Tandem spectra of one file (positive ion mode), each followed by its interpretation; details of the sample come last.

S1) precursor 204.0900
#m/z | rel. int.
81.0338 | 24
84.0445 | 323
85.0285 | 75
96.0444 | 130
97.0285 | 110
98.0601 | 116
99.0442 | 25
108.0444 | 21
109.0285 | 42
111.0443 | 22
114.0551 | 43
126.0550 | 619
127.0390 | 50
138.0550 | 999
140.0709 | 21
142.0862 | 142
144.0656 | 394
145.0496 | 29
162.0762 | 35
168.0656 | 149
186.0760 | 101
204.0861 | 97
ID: Small ions: 138.0550 C7H8NO2+, 98.0601 C5H8NO+, 96.0444 C5H6NO+, 84.0445 C4H6NO+. Commonly read as 84.0445 (glutamate or glutamine fragment), though other structures fit. No formula scored well. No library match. Observed at 0.8 min.

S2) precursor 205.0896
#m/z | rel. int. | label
79.0545 | 35 | C6H7+
81.0701 | 24 | 
83.0493 | 589 | C5H7O+
85.0479 | 17 | 
85.0650 | 29 | 
87.0442 | 658 | C4H7O2+
97.0649 | 748 | C6H9O+
101.0234 | 262 | C4H5O3+
101.0598 | 309 | C5H9O2+
113.0598 | 70 | C6H9O2+ (loss of C3H8OS)
115.0391 | 515 | C5H7O3+ (loss of C4H10S)
115.0754 | 76 | C6H11O2+ (loss of C3H6OS)
125.0598 | 553 | C7H9O2+ (loss of C2H8OS)
127.0585 | 32 | 
133.0497 | 54 | 
139.0590 | 17 | 
143.0704 | 815 | C7H11O3+ (loss of C2H6S)
205.0894 | 999 | C9H17O3S+ precursor
ID: Likely formula C9H17O3S ([M]+, ion C9H17O3S+). A better scan would help confirm this. Estimated probability 0.72. Observed at 0.9 min.

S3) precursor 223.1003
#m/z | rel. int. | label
75.0265 | 37 | C3H7S+
83.0495 | 28 | C5H7O+
85.0282 | 26 | C4H5O2+
88.0213 | 18 | 
89.0599 | 394 | C4H9O2+
93.0697 | 18 | C7H9+
97.0281 | 21 | C5H5O2+
99.0442 | 168 | C5H7O2+
107.0851 | 26 | C8H11+
111.0436 | 26 | C6H7O2+
122.0271 | 91 | 
125.0593 | 23 | C7H9O2+ (loss of C2H10O2S)
135.0473 | 51 | C5H11O2S+ (loss of C4H8O2)
135.0798 | 22 | C9H11O+ (loss of H8O3S)
147.0477 | 38 | C6H11O2S+ (loss of C3H8O2)
149.0234 | 42 | 
155.1181 | 38 | 
163.0750 | 17 | 
163.1112 | 20 | 
177.0906 | 23 | 
205.1221 | 19 | 
223.0991 | 999 | C9H19O4S+ precursor
ID: Tentative composition C9H19O4S+. Another ion of the same compound would help confirm this. Estimated probability 0.79. Observed at 0.9 min.

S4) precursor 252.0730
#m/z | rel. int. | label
135.0666 | 11 | 
136.0618 | 361 | C5H6N5+ protonated adenine
148.0619 | 43 | C6H6N5+
162.0775 | 570 | C7H8N5+ (loss of C2H2O4)
188.0568 | 194 | C8H6N5O+ (loss of CH2O2 + H2O)
192.0516 | 298 | C7H6N5O2+ from *C(Nc1ncnc2[nH]cnc12)C(=O)O
206.0674 | 189 | C8H8N5O2+ (loss of CH2O2)
216.0514 | 16 | 
234.0622 | 168 | C9H8N5O3+ (loss of H2O)
234.1112 | 15 | 
252.0727 | 999 | C9H10N5O4+ precursor
ID: [M+H]+ of C9H9N5O4, probably 2-(9H-purin-6-ylamino)butanedioic acid, O=C(O)CC(Nc1ncnc2[nH]cnc12)C(=O)O. Likely class: Carboxylic acids and derivatives. Estimated probability 0.71. Observed at 0.9 min.
Structure candidates for C9H9N5O4 [M+H]+, most likely first: 2-(9H-purin-6-ylamino)butanedioic acid, O=C(O)CC(Nc1ncnc2[nH]cnc12)C(=O)O, p=71%; other, p=29%

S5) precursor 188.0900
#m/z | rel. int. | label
82.0653 | 55 | C5H8N+
83.0493 | 175 | C5H7O+
84.0445 | 999 | C4H6NO+
85.0285 | 349 | C4H5O2+
86.0602 | 102 | C4H8NO+
87.0444 | 28 | 
98.0600 | 53 | C5H8NO+ (loss of C3H6O3)
99.0441 | 26 | 
100.0757 | 73 | C5H10NO+ (loss of C3H4O3)
102.0550 | 23 | 
110.0601 | 119 | C6H8NO+ (loss of C2H6O3)
111.0441 | 429 | C6H7O2+ (loss of C2H7NO2)
114.0551 | 64 | C5H8NO2+ (loss of C3H6O2)
124.0757 | 25 | 
126.0550 | 986 | C6H8NO2+ (loss of C2H6O2)
128.0707 | 556 | C6H10NO2+ (loss of C2H4O2)
129.0546 | 124 | C6H9O3+ (loss of C2H5NO)
142.0867 | 40 | C7H12NO2+ (loss of CH2O2)
146.0812 | 135 | C6H12NO3+ (loss of C2H2O)
152.0706 | 48 | C8H10NO2+ (loss of 2 H2O)
170.0813 | 193 | C8H12NO3+ (loss of H2O)
188.0917 | 213 | C8H14NO4+ precursor
ID: Likely formula C8H13NO4 ([M+H]+, ion C8H14NO4+). Estimated probability 0.83. Observed at 0.9 min.

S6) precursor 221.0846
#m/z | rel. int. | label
87.0442 | 162 | C4H7O2+
99.0440 | 23 | 
133.0318 | 28 | 
135.0475 | 999 | C5H11O2S+ (loss of C4H6O2)
175.0866 | 41 | 
221.0858 | 110 | C9H17O4S+ precursor
ID: Likely formula C9H16O4S ([M+H]+, ion C9H17O4S+). A better scan would help confirm this. Estimated probability 0.71. Observed at 1.0 min.

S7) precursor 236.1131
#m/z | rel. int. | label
84.0444 | 21 | 
117.0545 | 34 | 
126.0551 | 40 | 
144.0653 | 21 | 
159.0654 | 999 | C7H11O4+ (loss of C2H7NO2)
176.1071 | 43 | 
186.0767 | 21 | 
192.1022 | 20 | 
200.1074 | 22 | 
204.0867 | 23 | 
218.1186 | 79 | 
ID: [M+NH4]+ of C9H14O6, probably triacetin, CC(=O)OCC(COC(C)=O)OC(C)=O. Estimated probability 0.80. Observed at 1.0 min.
Structure candidates for C9H14O6 [M+NH4]+, most likely first: triacetin, CC(=O)OCC(COC(C)=O)OC(C)=O, p=80%; 1,1-diacetyloxypropan-2-yl acetate, CC(=O)OC(C)C(OC(C)=O)OC(C)=O, p=4%; other, p=16%

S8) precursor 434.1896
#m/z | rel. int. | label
112.0395 | 36 | C5H6NO2+
112.1119 | 34 | C7H14N+
127.0867 | 97 | C6H11N2O+
129.1393 | 27 | C7H17N2+
151.0871 | 20 | C8H11N2O+
159.0587 | 23 | C6H11N2OS+
169.0974 | 225 | C8H13N2O2+
183.1136 | 28 | C9H15N2O2+
201.0695 | 157 | 
235.0568 | 31 | 
240.1708 | 36 | C12H22N3O2+
257.1975 | 43 | C12H25N4O2+
266.0987 | 33 | C9H20N3O2S2+
272.1429 | 34 | C12H22N3O2S+
306.1309 | 44 | C12H24N3O2S2+
323.1573 | 96 | C12H27N4O2S2+
374.1684 | 35 | C15H28N5O2S2+ (loss of C2H4O2)
375.1542 | 23 | 
392.1788 | 39 | C15H30N5O3S2+ (loss of C2H2O)
416.1839 | 69 | 
417.1633 | 26 | C17H29N4O4S2+ (loss of NH3)
434.1902 | 999 | C17H32N5O4S2+ precursor
ID: Likely formula C17H31N5O4S2 ([M+H]+, ion C17H32N5O4S2+). Likely class: Carboxylic acids and derivatives. Estimated probability 0.85. Observed at 1.1 min.

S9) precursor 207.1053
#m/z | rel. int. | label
83.0492 | 68 | C5H7O+
85.0285 | 63 | C4H5O2+
87.0442 | 999 | C4H7O2+
97.0285 | 50 | C5H5O2+
101.0599 | 161 | C5H9O2+
105.0547 | 102 | C4H9O3+
105.0702 | 61 | C8H9+
111.0440 | 81 | C6H7O2+ (loss of C3H12OS)
113.0597 | 114 | C6H9O2+ (loss of C3H10OS)
127.0755 | 67 | C7H11O2+ (loss of C2H8OS)
145.0861 | 75 | C7H13O3+ (loss of C2H6S)
147.0466 | 32 | 
147.0651 | 45 | 
147.0811 | 48 | 
148.0510 | 159 | 
149.0633 | 429 | C6H13O2S+ (loss of C3H6O)
161.0603 | 46 | 
161.0970 | 72 | 
162.0914 | 52 | 
189.0548 | 70 | 
189.0901 | 40 | 
207.1057 | 995 | C9H19O3S+ precursor
ID: Tentative composition C9H19O3S+. Another ion of the same compound would help confirm this. Estimated probability 0.64. Observed at 1.1 min.

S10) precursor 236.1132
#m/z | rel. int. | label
117.0545 | 38 | 
159.0654 | 999 | C7H11O4+ (loss of C2H7NO2)
176.1069 | 62 | 
190.1228 | 36 | 
200.1068 | 22 | 
218.1177 | 98 | 
ID: [M+NH4]+ of C9H14O6, probably triacetin, CC(=O)OCC(COC(C)=O)OC(C)=O. Estimated probability 0.81. Observed at 1.1 min.
Structure candidates for C9H14O6 [M+NH4]+, most likely first: triacetin, CC(=O)OCC(COC(C)=O)OC(C)=O, p=81%; 1,1-diacetyloxypropan-2-yl acetate, CC(=O)OC(C)C(OC(C)=O)OC(C)=O, p=4%; other, p=15%

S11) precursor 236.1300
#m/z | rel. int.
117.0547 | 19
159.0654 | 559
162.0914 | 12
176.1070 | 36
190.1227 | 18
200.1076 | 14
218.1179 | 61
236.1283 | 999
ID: Likely formula C13H17NO3 ([M+H]+, ion C13H18NO3+). Observed at 1.1 min.

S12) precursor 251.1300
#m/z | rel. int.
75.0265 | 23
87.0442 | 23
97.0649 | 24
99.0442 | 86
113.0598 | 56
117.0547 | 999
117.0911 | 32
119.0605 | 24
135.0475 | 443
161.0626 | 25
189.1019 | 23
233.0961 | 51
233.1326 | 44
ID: Small ions: 117.0547 C5H9O3+. No formula scored well. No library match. Observed at 1.2 min.

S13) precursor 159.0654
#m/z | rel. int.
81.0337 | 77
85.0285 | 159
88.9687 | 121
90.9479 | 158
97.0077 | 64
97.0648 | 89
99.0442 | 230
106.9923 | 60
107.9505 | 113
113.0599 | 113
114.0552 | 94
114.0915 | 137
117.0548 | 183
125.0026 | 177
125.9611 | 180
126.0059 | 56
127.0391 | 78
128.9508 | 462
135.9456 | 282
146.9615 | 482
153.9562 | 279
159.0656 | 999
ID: Ion formula C7H11O4+; adduct and structure open. Possibly formed in the source. Much of the strong signal is not assigned to this ion. Observed at 1.2 min.

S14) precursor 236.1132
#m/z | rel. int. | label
117.0545 | 30 | 
159.0654 | 999 | C7H11O4+ (loss of C2H7NO2)
176.1068 | 51 | 
190.1223 | 27 | 
218.1178 | 75 | 
ID: [M+NH4]+ of C9H14O6, probably triacetin, CC(=O)OCC(COC(C)=O)OC(C)=O. Estimated probability 0.82. Observed at 1.2 min.
Structure candidates for C9H14O6 [M+NH4]+, most likely first: triacetin, CC(=O)OCC(COC(C)=O)OC(C)=O, p=82%; 1,1-diacetyloxypropan-2-yl acetate, CC(=O)OC(C)C(OC(C)=O)OC(C)=O, p=4%; other, p=14%

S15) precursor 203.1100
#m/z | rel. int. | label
79.0544 | 21 | 
81.0700 | 163 | C6H9+
83.0491 | 58 | C5H7O+
85.0649 | 26 | 
95.0492 | 24 | 
95.0856 | 213 | C7H11+
97.0649 | 135 | C6H9O+
97.1013 | 21 | 
99.0441 | 999 | C5H7O2+
99.0805 | 44 | C6H11O+
111.0443 | 21 | 
111.0805 | 24 | 
113.0598 | 64 | C6H9O2+ (loss of C4H10S)
113.0961 | 26 | 
123.0805 | 141 | C8H11O+ (loss of C2H8OS)
125.0960 | 24 | 
141.0911 | 555 | C8H13O2+ (loss of C2H6S)
157.1020 | 21 | 
162.0079 | 24 | 
171.0624 | 38 | 
203.1105 | 466 | C10H19O2S+ precursor
ID: Tentative composition C10H19O2S+. Estimated probability 0.82. Observed at 1.2 min.

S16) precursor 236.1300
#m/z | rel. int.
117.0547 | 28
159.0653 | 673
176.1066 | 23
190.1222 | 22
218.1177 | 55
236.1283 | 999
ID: Tentative composition C13H18NO3+. Observed at 1.2 min.

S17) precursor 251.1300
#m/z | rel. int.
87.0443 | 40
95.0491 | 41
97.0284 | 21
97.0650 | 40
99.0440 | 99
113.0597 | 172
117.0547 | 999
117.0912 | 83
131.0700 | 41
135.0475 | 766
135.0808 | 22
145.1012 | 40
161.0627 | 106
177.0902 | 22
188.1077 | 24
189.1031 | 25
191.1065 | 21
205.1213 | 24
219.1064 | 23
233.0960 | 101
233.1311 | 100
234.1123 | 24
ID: Small ions: 117.0912 C6H13O2+, 117.0547 C5H9O3+. No formula scored well. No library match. Observed at 1.2 min.

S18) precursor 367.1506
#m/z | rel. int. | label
144.0811 | 270 | C10H10N+
156.0809 | 209 | C11H10N+
168.0812 | 93 | C12H10N+
170.0599 | 186 | C11H8NO+
184.0756 | 148 | C12H10NO+
188.0707 | 185 | C11H10NO2+
202.0866 | 213 | C12H12NO2+
229.0975 | 338 | C13H13N2O2+
230.0815 | 524 | C13H12NO3+
247.1086 | 280 | C13H15N2O3+
254.0816 | 97 | C15H12NO3+
258.1129 | 114 | C15H16NO3+
295.1652 | 999 | C15H23N2O4+ (loss of C2O3)
314.1031 | 81 | C17H16NO5+ (loss of 2 H2O + NH3)
321.1076 | 101 | C15H17N2O6+ (loss of C2H6O)
331.1282 | 80 | C17H19N2O5+ (loss of 2 H2O)
332.1142 | 186 | C17H18NO6+ (loss of H2O + NH3)
338.2070 | 214 | 
349.1034 | 229 | 
349.1405 | 117 | C17H21N2O6+ (loss of H2O)
350.1291 | 91 | 
367.1516 | 709 | C17H23N2O7+ precursor
ID: Tentatively Tryptophan 2-C-mannoside, NC(Cc1c(C2OC(CO)C(O)C(O)C2O)[nH]c2ccccc12)C(=O)O (C17H22N2O7, [M+H]+). Estimated probability 0.56. Observed at 1.3 min.
Structure candidates for C17H22N2O7 [M+H]+, most likely first: Tryptophan 2-C-mannoside, NC(Cc1c(C2OC(CO)C(O)C(O)C2O)[nH]c2ccccc12)C(=O)O, p=56%; O=C(O)C1Cc2c([nH]c3ccccc23)C(C(O)C(O)C(O)C(O)CO)N1, p=10%; 1-beta-D-Glucopyranosyl-L-tryptophan, NC(Cc1cn(C2OC(CO)C(O)C(O)C2O)c2ccccc12)C(=O)O, p=6%; other, p=28%

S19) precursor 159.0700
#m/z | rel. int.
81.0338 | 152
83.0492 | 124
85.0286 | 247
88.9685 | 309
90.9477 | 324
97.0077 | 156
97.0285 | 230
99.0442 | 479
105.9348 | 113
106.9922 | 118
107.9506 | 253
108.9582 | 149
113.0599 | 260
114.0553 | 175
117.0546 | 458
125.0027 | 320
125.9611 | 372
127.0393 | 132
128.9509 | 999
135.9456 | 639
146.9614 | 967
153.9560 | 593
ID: Reads as inorganic or metal-containing ion. A better scan would help confirm this. Estimated probability 0.78. Observed at 1.3 min.

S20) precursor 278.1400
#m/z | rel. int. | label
83.0493 | 6 | C5H7O+
85.0287 | 7 | C4H5O2+
97.0285 | 6 | C5H5O2+
111.0443 | 6 | C6H7O2+
113.0598 | 6 | C6H9O2+
120.0807 | 6 | C8H10N+
196.0966 | 6 | C10H14NO3+ (loss of C5H6O)
197.0444 | 6 | 
200.1440 | 8 | C14H18N+ (loss of CH2O4)
214.1593 | 14 | 
216.1384 | 18 | C14H18NO+ (loss of CH2O3)
218.1185 | 9 | C13H16NO2+ (loss of C2H4O2)
232.0971 | 16 | C13H14NO3+ (loss of C2H6O)
232.1321 | 26 | 
234.1494 | 6 | C14H20NO2+ (loss of CO2)
242.1181 | 8 | C15H16NO2+ (loss of 2 H2O)
242.1551 | 7 | 
250.1078 | 16 | C13H16NO4+ (loss of C2H4)
260.1280 | 40 | C15H18NO3+ (loss of H2O)
260.1664 | 7 | 
261.1261 | 16 | 
278.1396 | 999 | C15H20NO4+ precursor
ID: Tentative composition C15H20NO4+. Estimated probability 0.79. Observed at 1.3 min.

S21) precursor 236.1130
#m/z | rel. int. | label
117.0548 | 42 | C5H9O3+
141.0545 | 29 | 
159.0653 | 999 | C7H11O4+ (loss of C2H7NO2)
176.1068 | 46 | 
190.1224 | 35 | 
218.1176 | 94 | 
ID: [M+NH4]+ of C9H14O6, probably triacetin, CC(=O)OCC(COC(C)=O)OC(C)=O. Estimated probability 0.81. Observed at 1.3 min.
Structure candidates for C9H14O6 [M+NH4]+, most likely first: triacetin, CC(=O)OCC(COC(C)=O)OC(C)=O, p=81%; 1,1-diacetyloxypropan-2-yl acetate, CC(=O)OC(C)C(OC(C)=O)OC(C)=O, p=4%; other, p=15%

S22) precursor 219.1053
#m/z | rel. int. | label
79.0544 | 31 | 
81.0700 | 31 | 
83.0493 | 78 | C5H7O+
85.0650 | 533 | C5H9O+
93.0702 | 20 | 
97.0649 | 317 | C6H9O+
101.0235 | 37 | 
101.0598 | 132 | C5H9O2+
111.0805 | 29 | 
115.0391 | 48 | C5H7O3+
115.0755 | 999 | C6H11O2+
125.0598 | 225 | C7H9O2+ (loss of C3H10OS)
129.0545 | 57 | C6H9O3+ (loss of C4H10S)
135.0475 | 147 | C5H11O2S+ (loss of C5H8O)
139.0755 | 42 | C8H11O2+ (loss of C2H8OS)
157.0861 | 539 | C8H13O3+ (loss of C2H6S)
159.0648 | 32 | 
219.1038 | 745 | C10H19O3S+ precursor
ID: Tentative composition C10H19O3S+. A better scan would help confirm this. Estimated probability 0.84. Observed at 1.3 min.

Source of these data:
Source given for the study: environmental samples
MS platform: Q Exactive
Extract: solid-phase extraction (PPL)
Material: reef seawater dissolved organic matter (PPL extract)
Setting: coral reef, Moorea
Title: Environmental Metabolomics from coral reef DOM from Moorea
